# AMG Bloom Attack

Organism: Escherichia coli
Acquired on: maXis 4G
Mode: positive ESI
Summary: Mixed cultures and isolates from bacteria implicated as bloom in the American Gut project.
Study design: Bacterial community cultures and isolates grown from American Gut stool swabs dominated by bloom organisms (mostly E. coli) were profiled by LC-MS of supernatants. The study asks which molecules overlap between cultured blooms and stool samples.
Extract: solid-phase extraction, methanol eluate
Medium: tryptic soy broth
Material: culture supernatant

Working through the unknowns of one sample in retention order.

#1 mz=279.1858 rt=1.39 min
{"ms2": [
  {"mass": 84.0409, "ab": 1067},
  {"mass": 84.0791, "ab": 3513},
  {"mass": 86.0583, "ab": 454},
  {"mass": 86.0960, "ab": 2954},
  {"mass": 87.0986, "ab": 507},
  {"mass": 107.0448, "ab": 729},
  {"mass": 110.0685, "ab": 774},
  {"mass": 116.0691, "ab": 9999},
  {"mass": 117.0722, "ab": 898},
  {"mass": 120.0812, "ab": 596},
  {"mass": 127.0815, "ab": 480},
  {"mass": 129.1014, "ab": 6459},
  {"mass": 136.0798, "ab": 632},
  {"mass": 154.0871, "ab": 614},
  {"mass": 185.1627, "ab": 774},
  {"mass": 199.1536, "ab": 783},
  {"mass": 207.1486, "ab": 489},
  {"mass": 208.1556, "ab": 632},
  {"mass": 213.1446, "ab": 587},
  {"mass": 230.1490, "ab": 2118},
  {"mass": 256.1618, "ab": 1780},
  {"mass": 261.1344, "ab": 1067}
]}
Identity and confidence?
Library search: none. Formula: undetermined. By mass alone: 116.0691 C5H10NO2+, 86.0960 C5H12N+, 84.0791 C5H10N+. Often a marker: 86.0960 (leucine or isoleucine immonium), 84.0791 (lysine or pipecolate immonium); isomers are possible.

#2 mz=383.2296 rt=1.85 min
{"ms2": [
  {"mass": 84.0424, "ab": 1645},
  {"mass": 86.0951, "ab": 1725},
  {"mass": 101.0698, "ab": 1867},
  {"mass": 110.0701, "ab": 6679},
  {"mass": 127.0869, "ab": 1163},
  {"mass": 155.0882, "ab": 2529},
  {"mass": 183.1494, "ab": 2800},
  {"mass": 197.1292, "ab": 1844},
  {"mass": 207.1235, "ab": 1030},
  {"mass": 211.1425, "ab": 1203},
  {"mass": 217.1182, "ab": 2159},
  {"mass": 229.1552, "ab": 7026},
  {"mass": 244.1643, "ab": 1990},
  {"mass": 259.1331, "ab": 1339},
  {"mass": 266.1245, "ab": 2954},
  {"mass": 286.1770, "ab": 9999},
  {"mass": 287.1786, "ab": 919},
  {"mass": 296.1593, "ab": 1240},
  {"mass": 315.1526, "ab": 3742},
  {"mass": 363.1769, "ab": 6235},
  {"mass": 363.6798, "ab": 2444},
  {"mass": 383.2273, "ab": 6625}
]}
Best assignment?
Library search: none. Formula: undetermined. By mass alone: 127.0869 C6H11N2O+, 101.0698 C4H9N2O+, 86.0951 C5H12N+. Often a marker: 86.0951 (leucine or isoleucine immonium); isomers are possible.

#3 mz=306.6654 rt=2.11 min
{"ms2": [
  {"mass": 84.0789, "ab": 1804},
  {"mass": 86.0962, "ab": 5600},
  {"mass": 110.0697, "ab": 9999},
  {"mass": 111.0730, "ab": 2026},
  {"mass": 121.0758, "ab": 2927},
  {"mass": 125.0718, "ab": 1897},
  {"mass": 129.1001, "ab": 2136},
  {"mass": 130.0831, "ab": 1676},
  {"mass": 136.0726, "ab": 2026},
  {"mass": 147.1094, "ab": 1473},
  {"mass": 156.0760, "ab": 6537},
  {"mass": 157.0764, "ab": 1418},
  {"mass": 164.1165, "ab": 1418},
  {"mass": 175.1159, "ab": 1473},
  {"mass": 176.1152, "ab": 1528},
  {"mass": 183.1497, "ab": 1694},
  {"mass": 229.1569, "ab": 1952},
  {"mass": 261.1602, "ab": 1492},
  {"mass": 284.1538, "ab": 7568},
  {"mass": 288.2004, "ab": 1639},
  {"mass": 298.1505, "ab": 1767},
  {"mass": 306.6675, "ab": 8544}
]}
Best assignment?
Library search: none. Formula: undetermined. By mass alone: 86.0962 C5H12N+, 84.0789 C5H10N+. Often a marker: 86.0962 (leucine or isoleucine immonium), 84.0789 (lysine or pipecolate immonium); isomers are possible.

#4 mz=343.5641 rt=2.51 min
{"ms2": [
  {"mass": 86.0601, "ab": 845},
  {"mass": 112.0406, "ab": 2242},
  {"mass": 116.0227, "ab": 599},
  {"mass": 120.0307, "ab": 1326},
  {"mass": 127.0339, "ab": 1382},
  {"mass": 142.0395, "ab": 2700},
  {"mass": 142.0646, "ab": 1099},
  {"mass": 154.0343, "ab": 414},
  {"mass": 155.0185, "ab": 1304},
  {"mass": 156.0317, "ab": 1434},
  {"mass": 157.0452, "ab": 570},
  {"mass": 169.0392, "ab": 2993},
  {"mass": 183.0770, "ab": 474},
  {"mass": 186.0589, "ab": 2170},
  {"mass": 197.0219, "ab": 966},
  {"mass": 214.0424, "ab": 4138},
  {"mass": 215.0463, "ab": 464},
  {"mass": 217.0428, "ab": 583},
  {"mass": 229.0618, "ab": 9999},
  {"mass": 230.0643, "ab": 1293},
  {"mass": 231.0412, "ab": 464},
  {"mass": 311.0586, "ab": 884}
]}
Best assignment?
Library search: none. Formula: undetermined. By mass alone: 142.0646 C10H8N+, 86.0601 C4H8NO+.

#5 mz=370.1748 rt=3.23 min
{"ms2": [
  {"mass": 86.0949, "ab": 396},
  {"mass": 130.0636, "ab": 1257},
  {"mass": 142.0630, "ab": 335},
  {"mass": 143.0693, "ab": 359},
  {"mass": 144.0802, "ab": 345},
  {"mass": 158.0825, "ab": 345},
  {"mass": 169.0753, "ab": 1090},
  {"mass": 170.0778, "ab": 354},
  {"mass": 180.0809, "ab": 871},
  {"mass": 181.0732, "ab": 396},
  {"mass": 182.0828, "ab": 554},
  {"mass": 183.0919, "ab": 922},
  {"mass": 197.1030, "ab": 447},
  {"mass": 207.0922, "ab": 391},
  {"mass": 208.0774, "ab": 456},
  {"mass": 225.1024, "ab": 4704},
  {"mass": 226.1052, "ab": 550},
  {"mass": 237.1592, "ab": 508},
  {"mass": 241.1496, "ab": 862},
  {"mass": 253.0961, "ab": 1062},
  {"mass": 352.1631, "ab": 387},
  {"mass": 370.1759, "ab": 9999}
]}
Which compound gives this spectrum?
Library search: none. Formula: undetermined. By mass alone: 144.0802 C10H10N+, 86.0949 C5H12N+.

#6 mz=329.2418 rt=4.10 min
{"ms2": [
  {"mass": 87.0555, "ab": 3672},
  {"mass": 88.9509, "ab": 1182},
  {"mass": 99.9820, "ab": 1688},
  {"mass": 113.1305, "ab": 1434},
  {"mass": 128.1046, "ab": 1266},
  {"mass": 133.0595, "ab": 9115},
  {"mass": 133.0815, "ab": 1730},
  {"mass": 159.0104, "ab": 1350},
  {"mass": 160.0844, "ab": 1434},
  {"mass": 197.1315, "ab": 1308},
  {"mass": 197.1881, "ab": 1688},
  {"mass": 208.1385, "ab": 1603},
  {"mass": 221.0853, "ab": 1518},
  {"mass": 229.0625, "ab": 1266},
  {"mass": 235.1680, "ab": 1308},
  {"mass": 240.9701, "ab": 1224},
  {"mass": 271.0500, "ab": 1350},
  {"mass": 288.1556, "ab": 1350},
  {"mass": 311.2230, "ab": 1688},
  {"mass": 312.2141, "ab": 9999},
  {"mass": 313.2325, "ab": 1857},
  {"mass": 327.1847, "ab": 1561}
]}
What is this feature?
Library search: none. Tentative formulas, best first: C17H33N2O4+ (score 0.76, explains 57%). The first would be C17H32N2O4 as [M+H]+. Assuming C17H33N2O4+: main product ions: 312.2141 C17H30NO4+, 235.1680 C15H23O2+, 197.1881 C13H25O+, 197.1315 C15H17+, 133.0595 C4H9N2O3+, 128.1046 C7H14NO+, 113.1305 C8H17+, 87.0555 C3H7N2O+. Losses from the precursor: NH3 to 312.2141.

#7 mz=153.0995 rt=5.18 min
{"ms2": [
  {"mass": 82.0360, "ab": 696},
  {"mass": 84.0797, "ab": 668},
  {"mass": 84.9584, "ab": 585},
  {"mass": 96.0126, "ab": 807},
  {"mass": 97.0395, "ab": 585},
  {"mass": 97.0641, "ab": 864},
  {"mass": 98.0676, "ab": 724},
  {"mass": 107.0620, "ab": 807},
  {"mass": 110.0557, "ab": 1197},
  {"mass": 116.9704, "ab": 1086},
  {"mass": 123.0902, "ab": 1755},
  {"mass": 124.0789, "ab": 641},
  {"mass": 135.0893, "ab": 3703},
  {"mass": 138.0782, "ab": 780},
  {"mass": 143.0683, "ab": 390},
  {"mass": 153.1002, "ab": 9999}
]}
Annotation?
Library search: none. Formula: undetermined. By mass alone: 84.0797 C5H10N+. Often a marker: 84.0797 (lysine or pipecolate immonium); isomers are possible.

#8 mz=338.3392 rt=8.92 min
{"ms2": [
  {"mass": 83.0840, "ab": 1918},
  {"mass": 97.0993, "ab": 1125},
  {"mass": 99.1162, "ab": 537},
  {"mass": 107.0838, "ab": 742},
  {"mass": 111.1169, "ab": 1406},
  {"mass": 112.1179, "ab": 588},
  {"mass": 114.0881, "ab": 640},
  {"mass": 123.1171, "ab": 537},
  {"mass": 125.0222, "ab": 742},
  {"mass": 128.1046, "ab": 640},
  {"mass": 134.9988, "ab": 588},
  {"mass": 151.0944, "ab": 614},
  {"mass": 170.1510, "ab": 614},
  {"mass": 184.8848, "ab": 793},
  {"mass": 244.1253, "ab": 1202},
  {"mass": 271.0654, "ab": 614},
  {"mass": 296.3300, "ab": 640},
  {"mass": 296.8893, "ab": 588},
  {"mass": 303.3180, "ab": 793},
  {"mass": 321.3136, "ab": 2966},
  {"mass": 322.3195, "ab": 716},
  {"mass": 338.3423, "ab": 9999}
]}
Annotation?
Tentatively the lipid FA 22:1 amide (C22H43NO, [M+H]+). Estimated probability 0.56.
Annotated peaks: 83.0840: C6H11+ | 97.0993: C7H13+ | 99.1162: C7H15+ | 107.0838: C8H11+ | 111.1169: C8H15+ | 123.1171: C9H15+ | 128.1046: C7H14NO+ | 170.1510: C10H20NO+ | 296.3300: C20H42N+ loss of C2H2O | 321.3136: C22H41O+ loss of NH3 | 338.3423: precursor
